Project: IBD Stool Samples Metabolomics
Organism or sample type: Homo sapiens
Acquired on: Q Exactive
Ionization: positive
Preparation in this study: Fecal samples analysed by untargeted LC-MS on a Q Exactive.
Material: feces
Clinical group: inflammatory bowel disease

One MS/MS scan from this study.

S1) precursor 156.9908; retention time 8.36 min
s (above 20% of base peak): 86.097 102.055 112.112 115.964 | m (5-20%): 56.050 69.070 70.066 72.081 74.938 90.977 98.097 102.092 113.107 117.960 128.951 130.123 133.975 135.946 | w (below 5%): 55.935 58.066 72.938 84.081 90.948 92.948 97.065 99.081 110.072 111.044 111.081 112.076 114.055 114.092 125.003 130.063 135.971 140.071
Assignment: Likely inorganic or metal-containing ion. This scan alone may not settle the call.
